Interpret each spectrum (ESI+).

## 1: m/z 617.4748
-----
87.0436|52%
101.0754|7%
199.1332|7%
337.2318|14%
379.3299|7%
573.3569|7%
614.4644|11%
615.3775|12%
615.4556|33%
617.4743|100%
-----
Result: Best ion formula, uncertain: C36H66NaO6+. This ion alone may not settle the call. Observed at 488 s.

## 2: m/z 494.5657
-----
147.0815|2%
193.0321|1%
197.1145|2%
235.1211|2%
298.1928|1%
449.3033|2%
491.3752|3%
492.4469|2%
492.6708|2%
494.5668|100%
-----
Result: Best ion formula, uncertain: C34H72N+. A better scan would help confirm this. Observed at 496 s.

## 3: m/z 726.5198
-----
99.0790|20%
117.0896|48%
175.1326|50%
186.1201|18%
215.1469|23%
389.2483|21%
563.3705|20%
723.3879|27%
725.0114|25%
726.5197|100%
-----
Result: Not annotated. Observed at 496 s.

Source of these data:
Sample origin: Homo sapiens
Mass spectrometer: maXis
Preparation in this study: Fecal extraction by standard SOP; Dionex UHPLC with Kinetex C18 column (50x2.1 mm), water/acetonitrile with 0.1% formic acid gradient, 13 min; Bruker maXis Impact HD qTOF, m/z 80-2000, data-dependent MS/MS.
Material: feces
Data set: Danone fermentation study
Keywords: fecal, fermentation, fermented foods
